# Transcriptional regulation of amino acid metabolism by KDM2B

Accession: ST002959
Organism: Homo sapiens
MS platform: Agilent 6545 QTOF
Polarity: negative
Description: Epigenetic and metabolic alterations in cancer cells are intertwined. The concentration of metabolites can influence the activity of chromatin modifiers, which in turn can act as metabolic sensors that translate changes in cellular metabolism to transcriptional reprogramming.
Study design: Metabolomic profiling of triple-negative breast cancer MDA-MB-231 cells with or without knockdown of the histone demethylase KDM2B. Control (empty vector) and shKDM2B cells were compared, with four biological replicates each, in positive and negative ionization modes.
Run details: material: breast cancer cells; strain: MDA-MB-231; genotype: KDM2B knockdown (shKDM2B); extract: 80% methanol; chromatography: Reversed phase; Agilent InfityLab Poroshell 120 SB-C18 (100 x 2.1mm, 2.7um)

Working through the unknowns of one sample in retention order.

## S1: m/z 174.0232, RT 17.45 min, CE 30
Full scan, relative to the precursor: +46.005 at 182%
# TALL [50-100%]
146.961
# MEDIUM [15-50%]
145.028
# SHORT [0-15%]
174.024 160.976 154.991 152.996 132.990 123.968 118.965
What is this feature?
Reads as inorganic or metal-containing ion.

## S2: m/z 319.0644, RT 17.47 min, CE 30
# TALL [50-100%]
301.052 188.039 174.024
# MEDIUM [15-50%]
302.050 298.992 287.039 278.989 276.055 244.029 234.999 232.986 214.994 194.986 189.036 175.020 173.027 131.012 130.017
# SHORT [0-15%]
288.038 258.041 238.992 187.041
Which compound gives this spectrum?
Losses from the precursor: H2O to 301.052, C2H5NO2 to 244.029.

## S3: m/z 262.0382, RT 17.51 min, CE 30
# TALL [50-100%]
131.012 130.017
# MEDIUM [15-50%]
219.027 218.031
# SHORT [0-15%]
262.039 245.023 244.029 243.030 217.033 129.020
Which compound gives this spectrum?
Reads as metal adduct ion.

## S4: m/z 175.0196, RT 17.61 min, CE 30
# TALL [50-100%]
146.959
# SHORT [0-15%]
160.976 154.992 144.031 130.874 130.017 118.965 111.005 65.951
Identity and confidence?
Reads as inorganic or metal-containing ion.

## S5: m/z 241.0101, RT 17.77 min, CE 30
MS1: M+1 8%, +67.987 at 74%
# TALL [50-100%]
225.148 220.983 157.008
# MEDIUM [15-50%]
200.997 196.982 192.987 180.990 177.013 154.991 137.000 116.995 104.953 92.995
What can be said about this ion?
Ion formula probably C6H4F7O2-.
Assigned peaks: 196.982 C4F7O- (C2H4O lost) | 192.987 C5F7- (CH4O2 lost) | 177.013 C5H3F6- (CHFO2 lost) | 157.008 C5H2F5- (CH2F2O2 lost) | 137.000 C5HF4- | 116.995 C5F3- | 92.995 C3F3-

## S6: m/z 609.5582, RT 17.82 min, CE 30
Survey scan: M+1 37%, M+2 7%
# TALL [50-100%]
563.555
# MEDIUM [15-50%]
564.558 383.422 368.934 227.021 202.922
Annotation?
Ion formula probably C37H73N2O4-.

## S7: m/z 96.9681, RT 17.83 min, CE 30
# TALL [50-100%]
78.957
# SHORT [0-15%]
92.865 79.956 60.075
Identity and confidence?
Reads as inorganic or metal-containing ion.

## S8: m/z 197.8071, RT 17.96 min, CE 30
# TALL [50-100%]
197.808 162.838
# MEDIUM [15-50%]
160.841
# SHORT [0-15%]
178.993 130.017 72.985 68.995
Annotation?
Reads as inorganic or metal-containing ion. This scan alone may not settle the call.

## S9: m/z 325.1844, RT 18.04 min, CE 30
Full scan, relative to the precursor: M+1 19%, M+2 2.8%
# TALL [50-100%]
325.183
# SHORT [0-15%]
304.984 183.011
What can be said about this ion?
Ion C18H29O3S-, likely [M-H]- of C18H30O3S; structure open. Likely class: Benzene and substituted derivatives. This scan alone may not settle the call.
Assigned peaks: 325.183 C18H29O3S- (precursor) | 183.011 C8H7O3S-
Structure candidates for C18H30O3S [M-H]-, most likely first: Dodecylbenzenesulfonic acid, CCCCCCCCCCCCc1ccc(S(=O)(=O)O)cc1 28% | 4-dodecan-3-ylbenzenesulfonic acid, CCCCCCCCCC(CC)c1ccc(S(=O)(=O)O)cc1 6% | 2-dodecylbenzenesulfonic acid, CCCCCCCCCCCCc1ccccc1S(=O)(=O)O 6% | none of these 60%

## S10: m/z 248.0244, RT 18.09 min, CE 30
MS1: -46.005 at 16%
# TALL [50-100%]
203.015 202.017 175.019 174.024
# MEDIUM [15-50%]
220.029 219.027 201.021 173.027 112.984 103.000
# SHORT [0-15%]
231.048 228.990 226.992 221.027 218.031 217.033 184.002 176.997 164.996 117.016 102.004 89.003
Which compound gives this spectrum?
Losses from the precursor: CH2O2 to 202.017.

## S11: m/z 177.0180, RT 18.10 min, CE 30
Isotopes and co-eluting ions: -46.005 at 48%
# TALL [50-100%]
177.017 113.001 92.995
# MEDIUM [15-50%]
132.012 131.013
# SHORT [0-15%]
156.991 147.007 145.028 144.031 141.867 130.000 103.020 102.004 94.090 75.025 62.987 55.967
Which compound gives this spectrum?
Losses from the precursor: CH2O to 147.007, CH2O2 + H2O to 113.001.

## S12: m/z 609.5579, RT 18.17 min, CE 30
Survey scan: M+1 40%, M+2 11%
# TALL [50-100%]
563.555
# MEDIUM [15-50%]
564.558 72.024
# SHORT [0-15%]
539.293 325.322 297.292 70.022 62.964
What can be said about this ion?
Ion formula probably C37H73N2O4-. This scan alone may not settle the call.

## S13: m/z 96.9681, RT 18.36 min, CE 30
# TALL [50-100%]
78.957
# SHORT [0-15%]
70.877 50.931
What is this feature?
Reads as inorganic or metal-containing ion.

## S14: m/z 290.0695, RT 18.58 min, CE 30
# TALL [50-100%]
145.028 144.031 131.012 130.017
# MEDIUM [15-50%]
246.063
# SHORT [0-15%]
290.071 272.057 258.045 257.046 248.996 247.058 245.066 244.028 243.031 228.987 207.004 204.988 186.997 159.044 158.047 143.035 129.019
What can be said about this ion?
Candidate ion formulas, none certain: C14H13ClN3O2- (62% of fragment height).

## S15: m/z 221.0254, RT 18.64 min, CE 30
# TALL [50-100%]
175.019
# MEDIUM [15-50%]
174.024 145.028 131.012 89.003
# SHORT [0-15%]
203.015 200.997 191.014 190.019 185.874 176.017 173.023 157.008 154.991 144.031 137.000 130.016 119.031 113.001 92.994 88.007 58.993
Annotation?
Losses from the precursor: CH2O to 191.014, CH2O2 to 175.019.

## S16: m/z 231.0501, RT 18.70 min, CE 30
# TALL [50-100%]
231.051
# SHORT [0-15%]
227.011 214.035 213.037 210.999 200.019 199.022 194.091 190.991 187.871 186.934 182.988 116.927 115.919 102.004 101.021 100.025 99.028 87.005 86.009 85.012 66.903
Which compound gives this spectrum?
Losses from the precursor: H2O to 213.037, CH4O to 199.022.

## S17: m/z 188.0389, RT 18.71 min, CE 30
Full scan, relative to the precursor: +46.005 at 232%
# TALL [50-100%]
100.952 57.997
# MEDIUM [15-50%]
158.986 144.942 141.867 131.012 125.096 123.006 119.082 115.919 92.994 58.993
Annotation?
Unassigned.

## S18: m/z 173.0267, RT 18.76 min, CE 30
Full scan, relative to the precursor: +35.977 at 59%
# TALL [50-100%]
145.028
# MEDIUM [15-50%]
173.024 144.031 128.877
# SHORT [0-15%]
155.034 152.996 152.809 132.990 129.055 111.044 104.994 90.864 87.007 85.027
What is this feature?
Unassigned.

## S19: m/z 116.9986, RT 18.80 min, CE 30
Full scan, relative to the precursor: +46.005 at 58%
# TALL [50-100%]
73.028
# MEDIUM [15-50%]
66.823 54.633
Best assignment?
Reads as inorganic or metal-containing ion. This scan alone may not settle the call.

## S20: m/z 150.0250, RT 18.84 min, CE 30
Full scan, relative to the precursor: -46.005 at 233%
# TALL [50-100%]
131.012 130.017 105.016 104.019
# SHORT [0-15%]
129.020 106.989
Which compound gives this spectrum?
Losses from the precursor: HF to 130.017, CH2O2 to 104.019.

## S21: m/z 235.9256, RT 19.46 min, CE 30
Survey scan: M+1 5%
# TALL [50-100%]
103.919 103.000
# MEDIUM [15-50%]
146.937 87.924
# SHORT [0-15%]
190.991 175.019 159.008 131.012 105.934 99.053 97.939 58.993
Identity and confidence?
Reads as inorganic or metal-containing ion.

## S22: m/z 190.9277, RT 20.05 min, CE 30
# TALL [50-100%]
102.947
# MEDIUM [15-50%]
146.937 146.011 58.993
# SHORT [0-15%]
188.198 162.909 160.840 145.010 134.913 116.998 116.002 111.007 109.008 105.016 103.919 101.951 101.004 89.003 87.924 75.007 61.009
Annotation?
Reads as inorganic or metal-containing ion.
